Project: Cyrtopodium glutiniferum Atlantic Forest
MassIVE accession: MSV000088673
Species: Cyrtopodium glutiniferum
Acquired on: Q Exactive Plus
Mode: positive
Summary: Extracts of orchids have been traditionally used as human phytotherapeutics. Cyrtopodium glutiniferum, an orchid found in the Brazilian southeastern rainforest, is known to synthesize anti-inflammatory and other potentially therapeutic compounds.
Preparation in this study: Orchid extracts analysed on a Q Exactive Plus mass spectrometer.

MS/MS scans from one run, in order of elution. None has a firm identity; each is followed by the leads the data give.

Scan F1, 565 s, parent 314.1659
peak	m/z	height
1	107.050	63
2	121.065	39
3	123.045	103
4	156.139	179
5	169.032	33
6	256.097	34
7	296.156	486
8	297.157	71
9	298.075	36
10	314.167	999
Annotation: Best ion formula, uncertain: C14H26NaO6+. The selected precursor is its M+1 isotope peak.

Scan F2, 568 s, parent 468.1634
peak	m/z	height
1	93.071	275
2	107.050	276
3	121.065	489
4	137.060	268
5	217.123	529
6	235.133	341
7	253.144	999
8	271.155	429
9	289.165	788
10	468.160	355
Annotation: Ion C23H27NNaO8+, likely [M+Na]+ of C23H27NO8; structure open. Another ion of the same compound would help confirm this. Estimated probability 0.90.
Annotated peaks: 93.071 C7H9+; 107.050 C7H7O+; 121.065 C8H9O+; 137.060 C8H9O2+; 217.123 C14H17O2+; 235.133 C14H19O3+; 253.144 C14H21O4+; 271.155 C14H23O5+; 468.160 precursor

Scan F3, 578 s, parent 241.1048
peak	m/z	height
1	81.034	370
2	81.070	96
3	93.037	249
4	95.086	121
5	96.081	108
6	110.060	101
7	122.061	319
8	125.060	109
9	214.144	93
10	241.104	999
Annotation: By mass alone: 122.061 C7H8NO+, 110.060 C6H8NO+, 96.081 C6H10N+, 95.086 C7H11+, 81.070 C6H9+.

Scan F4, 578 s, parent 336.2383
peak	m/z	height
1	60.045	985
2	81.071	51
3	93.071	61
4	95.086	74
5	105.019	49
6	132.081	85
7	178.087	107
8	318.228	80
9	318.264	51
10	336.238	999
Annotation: Ion C16H34NO6+, likely [M+H]+ of C16H33NO6; structure open. Estimated probability 0.89.
Annotated peaks: 60.045 C2H6NO+; 81.071 C6H9+; 93.071 C7H9+; 95.086 C7H11+; 105.019 C3H5O4+; 132.081 C9H10N+; 178.087 C10H12NO2+; 318.228 C16H32NO5+; 336.238 precursor

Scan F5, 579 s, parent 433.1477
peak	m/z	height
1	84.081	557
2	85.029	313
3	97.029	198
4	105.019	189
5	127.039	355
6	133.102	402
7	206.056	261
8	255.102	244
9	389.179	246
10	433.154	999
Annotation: By mass alone: 133.102 C10H13+, 127.039 C6H7O3+, 105.019 C3H5O4+, 97.029 C5H5O2+, 85.029 C4H5O2+, 84.081 C5H10N+. Possible markers: 84.081 (lysine or pipecolate immonium).

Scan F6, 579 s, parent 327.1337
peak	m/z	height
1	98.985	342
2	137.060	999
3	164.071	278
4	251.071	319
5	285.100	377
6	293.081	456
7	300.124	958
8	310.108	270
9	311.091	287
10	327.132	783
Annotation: Precursor loses NH3 to 310.108, HCN to 300.124.

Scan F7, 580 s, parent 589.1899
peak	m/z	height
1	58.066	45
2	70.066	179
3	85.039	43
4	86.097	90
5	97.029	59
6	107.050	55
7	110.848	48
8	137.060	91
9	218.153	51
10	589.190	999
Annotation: By mass alone: 107.050 C7H7O+, 70.066 C4H8N+, 58.066 C3H8N+. Possible markers: 70.066 (proline immonium).

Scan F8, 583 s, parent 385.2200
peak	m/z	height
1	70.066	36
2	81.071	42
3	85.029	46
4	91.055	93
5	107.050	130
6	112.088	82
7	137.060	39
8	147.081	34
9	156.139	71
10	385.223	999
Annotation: By mass alone: 156.139 C9H18NO+, 112.088 C5H10N3+, 107.050 C7H7O+, 91.055 C7H7+, 85.029 C4H5O2+, 81.071 C6H9+, 70.066 C4H8N+. Possible markers: 91.055 (benzyl or tropylium), 70.066 (proline immonium). Formula candidates: C16H29N6O5+, score 0.19.

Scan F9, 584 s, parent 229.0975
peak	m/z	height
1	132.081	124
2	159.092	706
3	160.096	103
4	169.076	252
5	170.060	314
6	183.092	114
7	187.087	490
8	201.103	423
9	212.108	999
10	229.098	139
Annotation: Composition C13H13N2O2+; not identified further. Estimated probability 1.00.
Ranked candidates for C13H14N2O3 [M+H-H2O]+: N-Acetyltryptophan, CC(=O)NC(Cc1c[nH]c2ccccc12)C(=O)O 24%; none of these 76%
Annotated peaks: 132.081 C9H10N+; 159.092 C10H11N2+; 169.076 C11H9N2+; 170.060 C11H8NO+; 183.092 C12H11N2+; 187.087 C11H11N2O+; 201.103 C12H13N2O+; 229.098 precursor

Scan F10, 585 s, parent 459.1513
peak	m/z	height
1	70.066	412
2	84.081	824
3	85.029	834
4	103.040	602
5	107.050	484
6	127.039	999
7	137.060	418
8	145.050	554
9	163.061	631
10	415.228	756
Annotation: By mass alone: 163.061 C6H11O5+, 127.039 C6H7O3+, 107.050 C7H7O+, 103.040 C4H7O3+, 85.029 C4H5O2+, 84.081 C5H10N+, 70.066 C4H8N+. Possible markers: 163.061 (hexose oxonium), 84.081 (lysine or pipecolate immonium), 70.066 (proline immonium).

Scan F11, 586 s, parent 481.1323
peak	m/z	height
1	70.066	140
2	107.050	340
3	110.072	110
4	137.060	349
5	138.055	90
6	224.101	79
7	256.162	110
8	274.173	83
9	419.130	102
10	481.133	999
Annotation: By mass alone: 138.055 C7H8NO2+, 110.072 C5H8N3+, 107.050 C7H7O+, 70.066 C4H8N+. Possible markers: 110.072 (histidine immonium), 70.066 (proline immonium).

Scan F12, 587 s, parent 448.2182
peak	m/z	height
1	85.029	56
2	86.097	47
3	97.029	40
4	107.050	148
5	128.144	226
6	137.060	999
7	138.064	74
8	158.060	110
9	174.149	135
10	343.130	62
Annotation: Best ion formula, uncertain: C20H34NO10+. Estimated probability 0.79.
Annotated peaks: 85.029 C4H5O2+; 107.050 C7H7O+; 137.060 C8H9O2+; 158.060 C10H8NO+; 174.149 C9H20NO2+

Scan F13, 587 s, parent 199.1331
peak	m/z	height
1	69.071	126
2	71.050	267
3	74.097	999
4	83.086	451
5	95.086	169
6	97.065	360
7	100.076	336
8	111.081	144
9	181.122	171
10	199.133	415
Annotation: Composition C11H19O3+; not identified further. Estimated probability 0.99.
Annotated peaks: 69.071 C5H9+; 71.050 C4H7O+; 83.086 C6H11+; 95.086 C7H11+; 97.065 C6H9O+; 111.081 C7H11O+; 181.122 C11H17O2+; 199.133 precursor

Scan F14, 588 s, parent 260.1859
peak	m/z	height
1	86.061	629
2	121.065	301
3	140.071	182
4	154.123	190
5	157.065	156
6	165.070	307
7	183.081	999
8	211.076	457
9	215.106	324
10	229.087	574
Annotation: Best ion formula, uncertain: C13H26NO4+. A better scan would help confirm this. Some main peaks are unassigned, so the spectrum may be mixed.

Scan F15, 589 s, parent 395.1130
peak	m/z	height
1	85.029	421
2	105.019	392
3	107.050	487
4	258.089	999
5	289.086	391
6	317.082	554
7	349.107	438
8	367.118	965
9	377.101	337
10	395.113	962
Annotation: Precursor loses CO to 367.118, CH2O2 to 349.107. By mass alone: 107.050 C7H7O+, 105.019 C3H5O4+, 85.029 C4H5O2+.

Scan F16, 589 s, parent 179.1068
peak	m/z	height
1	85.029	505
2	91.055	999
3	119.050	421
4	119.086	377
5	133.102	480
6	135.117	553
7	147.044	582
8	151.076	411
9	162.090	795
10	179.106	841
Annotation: Precursor loses C2H4 to 151.076, CO2 to 135.117, CH2O2 to 133.102, C2H4O2 to 119.086. By mass alone: 135.117 C10H15+, 133.102 C10H13+, 119.086 C9H11+, 91.055 C7H7+, 85.029 C4H5O2+. Possible markers: 91.055 (benzyl or tropylium).

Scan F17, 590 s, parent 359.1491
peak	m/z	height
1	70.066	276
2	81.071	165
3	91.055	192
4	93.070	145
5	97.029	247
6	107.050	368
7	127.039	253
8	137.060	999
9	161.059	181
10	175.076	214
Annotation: By mass alone: 127.039 C6H7O3+, 107.050 C7H7O+, 97.029 C5H5O2+, 93.070 C7H9+, 91.055 C7H7+, 81.071 C6H9+, 70.066 C4H8N+. Possible markers: 91.055 (benzyl or tropylium), 70.066 (proline immonium).

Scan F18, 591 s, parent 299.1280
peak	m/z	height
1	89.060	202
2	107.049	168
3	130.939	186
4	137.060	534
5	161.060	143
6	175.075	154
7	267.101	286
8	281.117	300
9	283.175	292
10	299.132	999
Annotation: Precursor loses CH4O to 267.101. By mass alone: 107.049 C7H7O+, 89.060 C4H9O2+. Possible markers: 89.060 (polyethylene glycol unit).

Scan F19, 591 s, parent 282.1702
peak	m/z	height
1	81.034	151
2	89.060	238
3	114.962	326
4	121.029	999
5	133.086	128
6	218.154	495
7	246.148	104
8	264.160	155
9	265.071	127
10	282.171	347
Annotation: Ion C15H24NO4+, likely [M+H]+ of C15H23NO4; structure open. Estimated probability 0.74.
Ranked candidates for C15H23NO4 [M+H]+: Cycloheximide, CC1CC(C)C(=O)C(C(O)CC2CC(=O)NC(=O)C2)C1 6%; Myxofacycline C, CC(C)CCCCC(=O)c1cc(CCCC(=O)O)no1 4%; none of these 90%
Annotated peaks: 81.034 C5H5O+; 121.029 C7H5O2+; 218.154 C14H20NO+; 282.171 precursor

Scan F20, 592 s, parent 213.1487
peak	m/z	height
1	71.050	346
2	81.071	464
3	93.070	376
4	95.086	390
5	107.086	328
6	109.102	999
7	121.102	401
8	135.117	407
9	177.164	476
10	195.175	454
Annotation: By mass alone: 135.117 C10H15+, 121.102 C9H13+, 109.102 C8H13+, 107.086 C8H11+, 95.086 C7H11+, 93.070 C7H9+, 81.071 C6H9+, 71.050 C4H7O+.

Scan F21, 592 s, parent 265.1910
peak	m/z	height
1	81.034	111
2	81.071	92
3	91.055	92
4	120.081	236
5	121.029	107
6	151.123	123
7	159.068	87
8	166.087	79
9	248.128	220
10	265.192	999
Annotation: By mass alone: 151.123 C9H15N2+, 120.081 C8H10N+, 91.055 C7H7+, 81.071 C6H9+, 81.034 C5H5O+. Possible markers: 120.081 (phenylalanine immonium), 91.055 (benzyl or tropylium).

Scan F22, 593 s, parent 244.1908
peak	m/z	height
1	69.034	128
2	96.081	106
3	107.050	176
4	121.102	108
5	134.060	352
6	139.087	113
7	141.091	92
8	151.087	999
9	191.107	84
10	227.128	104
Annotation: By mass alone: 141.091 C8H13O2+, 96.081 C6H10N+.

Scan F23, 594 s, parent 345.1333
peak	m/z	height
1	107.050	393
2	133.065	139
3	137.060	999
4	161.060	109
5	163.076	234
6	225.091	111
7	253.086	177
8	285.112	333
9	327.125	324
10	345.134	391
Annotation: Ion C19H21O6+, likely [M+H]+ of C19H20O6; structure open. Estimated probability 0.77.
Annotated peaks: 107.050 C7H7O+; 133.065 C9H9O+; 137.060 C8H9O2+; 161.060 C10H9O2+; 163.076 C10H11O2+; 225.091 C15H13O2+; 327.125 C19H19O5+; 345.134 precursor

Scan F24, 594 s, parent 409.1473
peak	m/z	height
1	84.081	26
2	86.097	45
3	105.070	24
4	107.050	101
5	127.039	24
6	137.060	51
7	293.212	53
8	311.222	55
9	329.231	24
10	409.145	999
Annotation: By mass alone: 127.039 C6H7O3+, 107.050 C7H7O+, 105.070 C8H9+, 86.097 C5H12N+, 84.081 C5H10N+. Possible markers: 86.097 (leucine or isoleucine immonium), 84.081 (lysine or pipecolate immonium).

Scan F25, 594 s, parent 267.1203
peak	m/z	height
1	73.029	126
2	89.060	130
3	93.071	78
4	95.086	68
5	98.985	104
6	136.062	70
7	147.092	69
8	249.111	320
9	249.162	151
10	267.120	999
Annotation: Best ion formula, uncertain: C12H20NaO5+. Another ion of the same compound would help confirm this. Estimated probability 0.84.
Annotated peaks: 73.029 C3H5O2+; 89.060 C4H9O2+; 93.071 C7H9+; 95.086 C7H11+; 249.111 C12H18NaO4+; 267.120 precursor

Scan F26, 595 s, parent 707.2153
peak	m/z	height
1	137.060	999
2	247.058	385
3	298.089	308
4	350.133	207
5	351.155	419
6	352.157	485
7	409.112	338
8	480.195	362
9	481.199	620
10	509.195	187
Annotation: Best ion formula, uncertain: C31H40NaO17+. A better scan would help confirm this.

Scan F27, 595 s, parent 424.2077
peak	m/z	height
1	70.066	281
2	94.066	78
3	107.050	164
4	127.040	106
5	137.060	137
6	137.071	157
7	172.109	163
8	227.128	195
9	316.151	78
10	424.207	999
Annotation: By mass alone: 172.109 C7H14N3O2+, 137.071 C7H9N2O+, 107.050 C7H7O+, 94.066 C6H8N+, 70.066 C4H8N+. Possible markers: 70.066 (proline immonium).

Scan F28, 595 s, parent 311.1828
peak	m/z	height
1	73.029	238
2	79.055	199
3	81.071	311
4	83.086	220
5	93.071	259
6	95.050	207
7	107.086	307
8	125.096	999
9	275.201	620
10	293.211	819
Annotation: Best ion formula, uncertain: C15H28NaO5+. Estimated probability 0.59.
Annotated peaks: 73.029 C3H5O2+; 79.055 C6H7+; 81.071 C6H9+; 83.086 C6H11+; 93.071 C7H9+; 95.050 C6H7O+; 107.086 C8H11+; 125.096 C8H13O+

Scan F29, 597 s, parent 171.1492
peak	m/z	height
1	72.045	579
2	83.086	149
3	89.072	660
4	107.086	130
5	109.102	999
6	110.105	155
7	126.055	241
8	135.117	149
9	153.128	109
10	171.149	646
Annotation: Ion C9H19N2O+, likely [M+H]+ of C9H18N2O; structure open. Estimated probability 0.87.
Annotated peaks: 72.045 C3H6NO+; 83.086 C6H11+; 89.072 C3H9N2O+; 107.086 C8H11+; 109.102 C8H13+; 171.149 precursor

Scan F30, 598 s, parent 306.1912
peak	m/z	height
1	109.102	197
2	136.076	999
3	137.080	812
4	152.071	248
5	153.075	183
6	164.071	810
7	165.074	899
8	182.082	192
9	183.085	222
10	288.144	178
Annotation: Best ion formula, uncertain: C14H28NO6+.

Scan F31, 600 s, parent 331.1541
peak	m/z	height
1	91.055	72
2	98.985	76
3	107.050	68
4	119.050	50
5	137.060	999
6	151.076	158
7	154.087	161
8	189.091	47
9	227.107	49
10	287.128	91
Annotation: Ion C19H23O5+, likely [M+H]+ of C19H22O5; structure open. Estimated probability 0.82.
Annotated peaks: 91.055 C7H7+; 107.050 C7H7O+; 119.050 C8H7O+; 137.060 C8H9O2+; 151.076 C9H11O2+; 189.091 C12H13O2+; 227.107 C15H15O2+; 287.128 C17H19O4+

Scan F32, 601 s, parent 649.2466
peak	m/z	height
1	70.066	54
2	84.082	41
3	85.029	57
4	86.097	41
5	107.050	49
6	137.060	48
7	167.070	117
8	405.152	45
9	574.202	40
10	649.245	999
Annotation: By mass alone: 107.050 C7H7O+, 86.097 C5H12N+, 85.029 C4H5O2+, 84.082 C5H10N+, 70.066 C4H8N+. Possible markers: 86.097 (leucine or isoleucine immonium), 84.082 (lysine or pipecolate immonium), 70.066 (proline immonium).

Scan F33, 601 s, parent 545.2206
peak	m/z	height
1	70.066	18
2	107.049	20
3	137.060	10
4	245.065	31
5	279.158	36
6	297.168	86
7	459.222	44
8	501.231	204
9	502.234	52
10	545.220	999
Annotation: Ion C23H38NaO13+, likely [M+Na]+ of C23H38O13; structure open.

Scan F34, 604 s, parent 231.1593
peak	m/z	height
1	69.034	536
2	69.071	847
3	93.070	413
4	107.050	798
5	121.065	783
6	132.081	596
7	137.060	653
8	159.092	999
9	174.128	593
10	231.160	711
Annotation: By mass alone: 174.128 C12H16N+, 159.092 C10H11N2+, 132.081 C9H10N+. Possible markers: 159.092 (tryptophan immonium).
